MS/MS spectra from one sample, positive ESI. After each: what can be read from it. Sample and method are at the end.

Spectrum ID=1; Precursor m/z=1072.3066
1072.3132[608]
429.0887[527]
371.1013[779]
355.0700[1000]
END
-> Reads as siloxane background ion. Confidence 0.95.

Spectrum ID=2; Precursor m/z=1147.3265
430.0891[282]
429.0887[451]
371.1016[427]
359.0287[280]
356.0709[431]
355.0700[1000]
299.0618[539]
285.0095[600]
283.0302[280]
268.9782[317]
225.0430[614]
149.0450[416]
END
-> Reads as siloxane background ion. Confidence 0.95.

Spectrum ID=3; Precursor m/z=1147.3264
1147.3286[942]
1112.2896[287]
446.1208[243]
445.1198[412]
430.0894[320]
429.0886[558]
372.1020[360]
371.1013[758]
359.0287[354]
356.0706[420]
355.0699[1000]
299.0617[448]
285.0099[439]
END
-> Reads as siloxane background ion. Confidence 0.95.

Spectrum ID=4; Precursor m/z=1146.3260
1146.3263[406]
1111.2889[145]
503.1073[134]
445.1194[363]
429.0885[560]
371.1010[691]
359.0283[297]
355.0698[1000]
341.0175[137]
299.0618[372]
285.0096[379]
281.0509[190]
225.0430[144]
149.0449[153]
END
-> Mass differences fit H2O + NH3 to 1111.2889. Fragments with one fitting formula: 149.0449 C5H9O5+.

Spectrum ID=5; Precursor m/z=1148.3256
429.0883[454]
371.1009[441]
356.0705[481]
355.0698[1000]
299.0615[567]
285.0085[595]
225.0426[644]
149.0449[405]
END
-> Reads as siloxane background ion. Confidence 0.95.

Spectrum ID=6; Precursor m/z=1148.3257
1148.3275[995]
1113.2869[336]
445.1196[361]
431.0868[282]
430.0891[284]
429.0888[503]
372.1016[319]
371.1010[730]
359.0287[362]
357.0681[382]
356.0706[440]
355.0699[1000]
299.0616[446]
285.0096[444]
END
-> Reads as siloxane background ion. Confidence 0.95.

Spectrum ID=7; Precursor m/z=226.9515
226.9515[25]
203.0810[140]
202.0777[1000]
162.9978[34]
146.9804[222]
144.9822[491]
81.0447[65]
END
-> Likely salt cluster ion: C3HO4F3Na3+. This scan alone may not settle the call. Confidence 0.95.

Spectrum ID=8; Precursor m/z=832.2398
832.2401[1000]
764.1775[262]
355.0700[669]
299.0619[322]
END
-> Reads as siloxane background ion. This scan alone may not settle the call. Confidence 0.93.

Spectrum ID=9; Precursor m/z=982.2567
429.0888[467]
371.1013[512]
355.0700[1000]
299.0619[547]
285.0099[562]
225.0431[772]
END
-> Reads as siloxane background ion. Confidence 0.95.

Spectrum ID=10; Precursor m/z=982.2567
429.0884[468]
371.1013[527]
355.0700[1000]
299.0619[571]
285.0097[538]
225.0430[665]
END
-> Reads as siloxane background ion. Confidence 0.95.

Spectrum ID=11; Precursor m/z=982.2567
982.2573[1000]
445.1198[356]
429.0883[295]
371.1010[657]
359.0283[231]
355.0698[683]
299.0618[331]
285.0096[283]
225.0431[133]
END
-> Reads as siloxane background ion. Confidence 0.95.

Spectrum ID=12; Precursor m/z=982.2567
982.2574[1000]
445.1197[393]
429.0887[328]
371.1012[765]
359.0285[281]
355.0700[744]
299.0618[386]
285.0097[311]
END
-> Reads as siloxane background ion. Confidence 0.95.

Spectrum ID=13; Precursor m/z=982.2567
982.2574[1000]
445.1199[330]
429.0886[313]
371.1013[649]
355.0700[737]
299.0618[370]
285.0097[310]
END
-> Reads as siloxane background ion. Confidence 0.95.

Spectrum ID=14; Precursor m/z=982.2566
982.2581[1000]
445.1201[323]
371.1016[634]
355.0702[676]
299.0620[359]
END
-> Reads as siloxane background ion. This scan alone may not settle the call. Confidence 0.93.

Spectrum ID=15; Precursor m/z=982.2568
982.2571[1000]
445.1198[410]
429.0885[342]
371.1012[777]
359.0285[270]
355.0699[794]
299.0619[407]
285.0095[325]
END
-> Reads as siloxane background ion. Confidence 0.95.

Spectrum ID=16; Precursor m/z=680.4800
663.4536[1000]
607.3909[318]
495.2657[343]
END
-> Likely Tris(2,4-di-tert-butylphenyl)phosphate, CC(C)(C)c1ccc(OP(=O)(Oc2ccc(C(C)(C)C)cc2C(C)(C)C)Oc2ccc(C(C)(C)C)cc2C(C)(C)C)c(C(C)(C)C)c1 (C42H63O4P, [M+NH4]+). Class: Organic phosphoric acids and derivatives. Confidence 0.72.
Assigned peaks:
- m/z 495.2657 C30H40O4P+
- m/z 607.3909 C38H56O4P+ loss of C4H11N
- m/z 663.4536 C42H64O4P+ loss of NH3
Chance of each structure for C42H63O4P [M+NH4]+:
- 72% Tris(2,4-di-tert-butylphenyl)phosphate, CC(C)(C)c1ccc(OP(=O)(Oc2ccc(C(C)(C)C)cc2C(C)(C)C)Oc2ccc(C(C)(C)C)cc2C(C)(C)C)c(C(C)(C)C)c1
- 28% other

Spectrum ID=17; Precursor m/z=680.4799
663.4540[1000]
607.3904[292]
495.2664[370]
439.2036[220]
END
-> Likely Tris(2,4-di-tert-butylphenyl)phosphate, CC(C)(C)c1ccc(OP(=O)(Oc2ccc(C(C)(C)C)cc2C(C)(C)C)Oc2ccc(C(C)(C)C)cc2C(C)(C)C)c(C(C)(C)C)c1 (C42H63O4P, [M+NH4]+). Class: Organic phosphoric acids and derivatives. Confidence 0.72.
Assigned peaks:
- m/z 439.2036 C26H32O4P+
- m/z 495.2664 C30H40O4P+
- m/z 607.3904 C38H56O4P+ loss of C4H11N
- m/z 663.4540 C42H64O4P+ loss of NH3
Chance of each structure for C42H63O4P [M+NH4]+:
- 72% Tris(2,4-di-tert-butylphenyl)phosphate, CC(C)(C)c1ccc(OP(=O)(Oc2ccc(C(C)(C)C)cc2C(C)(C)C)Oc2ccc(C(C)(C)C)cc2C(C)(C)C)c(C(C)(C)C)c1
- 28% other

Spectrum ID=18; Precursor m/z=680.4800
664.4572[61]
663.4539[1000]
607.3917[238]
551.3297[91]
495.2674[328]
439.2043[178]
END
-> Likely Tris(2,4-di-tert-butylphenyl)phosphate, CC(C)(C)c1ccc(OP(=O)(Oc2ccc(C(C)(C)C)cc2C(C)(C)C)Oc2ccc(C(C)(C)C)cc2C(C)(C)C)c(C(C)(C)C)c1 (C42H63O4P, [M+NH4]+). Class: Organic phosphoric acids and derivatives. Confidence 0.73.
Assigned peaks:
- m/z 439.2043 C26H32O4P+
- m/z 551.3297 C34H48O4P+
- m/z 607.3917 C38H56O4P+ loss of C4H11N
- m/z 663.4539 C42H64O4P+ loss of NH3
Chance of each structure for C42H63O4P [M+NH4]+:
- 73% Tris(2,4-di-tert-butylphenyl)phosphate, CC(C)(C)c1ccc(OP(=O)(Oc2ccc(C(C)(C)C)cc2C(C)(C)C)Oc2ccc(C(C)(C)C)cc2C(C)(C)C)c(C(C)(C)C)c1
- 4% tris(3,5-ditert-butylphenyl) phosphate, CC(C)(C)c1cc(OP(=O)(Oc2cc(C(C)(C)C)cc(C(C)(C)C)c2)Oc2cc(C(C)(C)C)cc(C(C)(C)C)c2)cc(C(C)(C)C)c1
- 23% other

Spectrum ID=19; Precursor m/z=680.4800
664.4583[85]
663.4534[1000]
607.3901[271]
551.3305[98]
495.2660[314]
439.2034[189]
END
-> Likely Tris(2,4-di-tert-butylphenyl)phosphate, CC(C)(C)c1ccc(OP(=O)(Oc2ccc(C(C)(C)C)cc2C(C)(C)C)Oc2ccc(C(C)(C)C)cc2C(C)(C)C)c(C(C)(C)C)c1 (C42H63O4P, [M+NH4]+). Class: Organic phosphoric acids and derivatives. Confidence 0.73.
Assigned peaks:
- m/z 439.2034 C26H32O4P+
- m/z 495.2660 C30H40O4P+
- m/z 607.3901 C38H56O4P+ loss of C4H11N
- m/z 663.4534 C42H64O4P+ loss of NH3
Chance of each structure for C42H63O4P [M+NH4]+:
- 73% Tris(2,4-di-tert-butylphenyl)phosphate, CC(C)(C)c1ccc(OP(=O)(Oc2ccc(C(C)(C)C)cc2C(C)(C)C)Oc2ccc(C(C)(C)C)cc2C(C)(C)C)c(C(C)(C)C)c1
- 4% tris(3,5-ditert-butylphenyl) phosphate, CC(C)(C)c1cc(OP(=O)(Oc2cc(C(C)(C)C)cc(C(C)(C)C)c2)Oc2cc(C(C)(C)C)cc(C(C)(C)C)c2)cc(C(C)(C)C)c1
- 23% other

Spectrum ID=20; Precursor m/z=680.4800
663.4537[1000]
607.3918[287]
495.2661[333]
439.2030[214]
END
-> Likely Tris(2,4-di-tert-butylphenyl)phosphate, CC(C)(C)c1ccc(OP(=O)(Oc2ccc(C(C)(C)C)cc2C(C)(C)C)Oc2ccc(C(C)(C)C)cc2C(C)(C)C)c(C(C)(C)C)c1 (C42H63O4P, [M+NH4]+). Class: Organic phosphoric acids and derivatives. Confidence 0.72.
Assigned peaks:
- m/z 439.2030 C26H32O4P+
- m/z 495.2661 C30H40O4P+
- m/z 607.3918 C38H56O4P+ loss of C4H11N
- m/z 663.4537 C42H64O4P+ loss of NH3
Chance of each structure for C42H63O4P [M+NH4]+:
- 72% Tris(2,4-di-tert-butylphenyl)phosphate, CC(C)(C)c1ccc(OP(=O)(Oc2ccc(C(C)(C)C)cc2C(C)(C)C)Oc2ccc(C(C)(C)C)cc2C(C)(C)C)c(C(C)(C)C)c1
- 28% other

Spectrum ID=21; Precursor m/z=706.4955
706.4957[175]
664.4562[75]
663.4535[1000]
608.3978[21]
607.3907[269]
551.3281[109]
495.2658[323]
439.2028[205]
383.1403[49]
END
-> Candidate ion formulas, none certain: C44H69NO4P+ (89% of fragment height).

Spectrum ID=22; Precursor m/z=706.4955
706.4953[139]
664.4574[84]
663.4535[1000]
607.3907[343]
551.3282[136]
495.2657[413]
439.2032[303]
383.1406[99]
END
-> Candidate ion formulas, none certain: C44H69NO4P+ (92% of fragment height).

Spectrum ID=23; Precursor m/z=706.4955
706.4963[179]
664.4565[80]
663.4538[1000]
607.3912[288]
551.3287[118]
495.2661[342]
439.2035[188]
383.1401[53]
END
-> Candidate ion formulas, none certain: C44H69NO4P+ (86% of fragment height).

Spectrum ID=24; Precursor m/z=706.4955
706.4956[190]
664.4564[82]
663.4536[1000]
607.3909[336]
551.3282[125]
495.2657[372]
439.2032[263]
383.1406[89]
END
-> Candidate ion formulas, none certain: C44H69NO4P+ (92% of fragment height).

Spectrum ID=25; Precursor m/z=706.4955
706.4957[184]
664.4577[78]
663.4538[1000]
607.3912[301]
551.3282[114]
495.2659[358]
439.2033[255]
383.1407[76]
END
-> Candidate ion formulas, none certain: C44H69NO4P+ (92% of fragment height).

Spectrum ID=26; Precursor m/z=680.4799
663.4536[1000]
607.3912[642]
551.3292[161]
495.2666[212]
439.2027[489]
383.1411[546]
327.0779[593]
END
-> Tentative composition C42H67NO4P+. Class: Organic phosphoric acids and derivatives. Confidence 0.50.
Assigned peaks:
- m/z 327.0779 C18H16O4P+
- m/z 383.1411 C22H24O4P+
- m/z 439.2027 C26H32O4P+
- m/z 495.2666 C30H40O4P+
- m/z 551.3292 C34H48O4P+
- m/z 607.3912 C38H56O4P+ loss of C4H11N
- m/z 663.4536 C42H64O4P+ loss of NH3
Chance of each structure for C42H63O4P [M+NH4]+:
- 19% Tris(2,4-di-tert-butylphenyl)phosphate, CC(C)(C)c1ccc(OP(=O)(Oc2ccc(C(C)(C)C)cc2C(C)(C)C)Oc2ccc(C(C)(C)C)cc2C(C)(C)C)c(C(C)(C)C)c1
- 4% tris[4-(2,4,4-trimethylpentan-2-yl)phenyl] phosphate, CC(C)(C)CC(C)(C)c1ccc(OP(=O)(Oc2ccc(C(C)(C)CC(C)(C)C)cc2)Oc2ccc(C(C)(C)CC(C)(C)C)cc2)cc1
- 3% tris(3,5-ditert-butylphenyl) phosphate, CC(C)(C)c1cc(OP(=O)(Oc2cc(C(C)(C)C)cc(C(C)(C)C)c2)Oc2cc(C(C)(C)C)cc(C(C)(C)C)c2)cc(C(C)(C)C)c1
- 74% other

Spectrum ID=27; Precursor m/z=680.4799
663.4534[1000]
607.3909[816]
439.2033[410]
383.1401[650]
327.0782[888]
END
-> Tentative composition C42H67NO4P+. Class: Organic phosphoric acids and derivatives. Confidence 0.50.
Assigned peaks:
- m/z 327.0782 C18H16O4P+
- m/z 383.1401 C22H24O4P+
- m/z 439.2033 C26H32O4P+
- m/z 607.3909 C38H56O4P+ loss of C4H11N
- m/z 663.4534 C42H64O4P+ loss of NH3
Chance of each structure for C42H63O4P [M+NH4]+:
- 19% Tris(2,4-di-tert-butylphenyl)phosphate, CC(C)(C)c1ccc(OP(=O)(Oc2ccc(C(C)(C)C)cc2C(C)(C)C)Oc2ccc(C(C)(C)C)cc2C(C)(C)C)c(C(C)(C)C)c1
- 4% tris[4-(2,4,4-trimethylpentan-2-yl)phenyl] phosphate, CC(C)(C)CC(C)(C)c1ccc(OP(=O)(Oc2ccc(C(C)(C)CC(C)(C)C)cc2)Oc2ccc(C(C)(C)CC(C)(C)C)cc2)cc1
- 3% tris(3,5-ditert-butylphenyl) phosphate, CC(C)(C)c1cc(OP(=O)(Oc2cc(C(C)(C)C)cc(C(C)(C)C)c2)Oc2cc(C(C)(C)C)cc(C(C)(C)C)c2)cc(C(C)(C)C)c1
- 74% other

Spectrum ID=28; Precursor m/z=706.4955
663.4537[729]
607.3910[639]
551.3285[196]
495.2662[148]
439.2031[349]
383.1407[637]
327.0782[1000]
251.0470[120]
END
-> Candidate ion formulas, none certain: C44H69NO4P+ (100% of fragment height).

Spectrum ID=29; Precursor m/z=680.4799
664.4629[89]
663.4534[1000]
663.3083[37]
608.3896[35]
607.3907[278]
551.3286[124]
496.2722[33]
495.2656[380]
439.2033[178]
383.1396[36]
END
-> Likely Tris(2,4-di-tert-butylphenyl)phosphate, CC(C)(C)c1ccc(OP(=O)(Oc2ccc(C(C)(C)C)cc2C(C)(C)C)Oc2ccc(C(C)(C)C)cc2C(C)(C)C)c(C(C)(C)C)c1 (C42H63O4P, [M+NH4]+). Class: Organic phosphoric acids and derivatives. Confidence 0.83.
Assigned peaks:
- m/z 439.2033 C26H32O4P+
- m/z 495.2656 C30H40O4P+
- m/z 551.3286 C34H48O4P+
- m/z 607.3907 C38H56O4P+ loss of C4H11N
- m/z 663.4534 C42H64O4P+ loss of NH3
Chance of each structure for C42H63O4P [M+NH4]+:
- 83% Tris(2,4-di-tert-butylphenyl)phosphate, CC(C)(C)c1ccc(OP(=O)(Oc2ccc(C(C)(C)C)cc2C(C)(C)C)Oc2ccc(C(C)(C)C)cc2C(C)(C)C)c(C(C)(C)C)c1
- 17% other
